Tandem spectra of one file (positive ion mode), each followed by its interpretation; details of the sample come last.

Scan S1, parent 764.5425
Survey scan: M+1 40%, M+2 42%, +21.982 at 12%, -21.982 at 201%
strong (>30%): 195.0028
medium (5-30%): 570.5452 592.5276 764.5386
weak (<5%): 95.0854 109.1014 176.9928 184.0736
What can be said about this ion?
Ion formula probably C40H79NO10P+. A better scan would help confirm this. RT = 9.7 min Energy setting: 30.

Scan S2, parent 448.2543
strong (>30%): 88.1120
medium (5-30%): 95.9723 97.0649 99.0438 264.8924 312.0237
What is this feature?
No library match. No formula scored well. By mass alone: 99.0438 C5H7O2+, 97.0649 C6H9O+, 88.1120 C5H14N+. The spectrum may be mixed. RT = 9.8 min Energy setting: 30.

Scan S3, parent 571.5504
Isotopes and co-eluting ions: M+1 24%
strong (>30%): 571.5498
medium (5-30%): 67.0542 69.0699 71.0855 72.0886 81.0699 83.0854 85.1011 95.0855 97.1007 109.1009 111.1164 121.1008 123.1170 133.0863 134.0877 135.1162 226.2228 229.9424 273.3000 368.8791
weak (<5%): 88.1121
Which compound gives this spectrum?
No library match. No formula scored well. By mass alone: 135.1162 C10H15+, 123.1170 C9H15+, 121.1008 C9H13+, 111.1164 C8H15+, 109.1009 C8H13+, 97.1007 C7H13+, 95.0855 C7H11+, 88.1121 C5H14N+, 85.1011 C6H13+, 83.0854 C6H11+, 81.0699 C6H9+, 71.0855 C5H11+, 69.0699 C5H9+, 67.0542 C5H7+. RT = 9.6 min Energy setting: 30.

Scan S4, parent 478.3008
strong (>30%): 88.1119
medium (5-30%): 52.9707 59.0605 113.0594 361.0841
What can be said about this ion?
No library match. No formula scored well. By mass alone: 113.0594 C6H9O2+, 88.1119 C5H14N+, 59.0605 C2H7N2+. The spectrum may be mixed. RT = 9.7 min Energy setting: 30.

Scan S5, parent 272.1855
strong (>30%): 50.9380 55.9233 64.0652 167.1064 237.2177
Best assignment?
Ion formula probably C14H26NO4+. Much of the strong signal is not assigned to this ion. The spectrum may be mixed. RT = 9.5 min Energy setting: 30.

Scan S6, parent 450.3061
strong (>30%): 55.9678 60.0810 [C3H10N+] 88.1120 [C5H14N+] 91.9462 186.1283 [C13H16N+] 220.1532 [C10H22NO4+] 311.9904 402.8341
medium (5-30%): 310.2289
What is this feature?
Ion formula probably C22H44NO8+. Another ion of the same compound would help confirm this. The spectrum may be mixed. RT = 9.7 min Energy setting: 30.

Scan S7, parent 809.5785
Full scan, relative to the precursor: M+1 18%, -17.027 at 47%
strong (>30%): 184.0730 [C5H15NO4P+]
medium (5-30%): 86.0964 [C5H12N+] 185.0766 186.0780
weak (<5%): 142.8334 152.0550 [C4H10NO5+] 394.7735 524.4836 560.9294
Best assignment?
Ion formula probably C45H82N2O8P+. RT = 9.7 min Energy setting: 30.

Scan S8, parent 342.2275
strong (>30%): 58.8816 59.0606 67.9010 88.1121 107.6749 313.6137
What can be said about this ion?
Ion formula probably C18H32NO5+. Another ion of the same compound would help confirm this. Much of the strong signal is not assigned to this ion. The spectrum may be mixed. RT = 9.6 min Energy setting: 30.

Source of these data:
Species: Caenorhabditis elegans
MS platform: Thermo Orbitrap ID-X Tribrid
Study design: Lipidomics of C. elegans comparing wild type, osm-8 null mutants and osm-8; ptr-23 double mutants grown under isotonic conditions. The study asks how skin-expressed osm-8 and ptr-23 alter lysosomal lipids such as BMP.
Run details: genotype: osm-8(dr170) mutant; medium: NGM plates with OP50, 51 mM NaCl; method: positive mode lipidomics, C18; time: day 1 adult; material: whole worms (day 1 adults)
Title: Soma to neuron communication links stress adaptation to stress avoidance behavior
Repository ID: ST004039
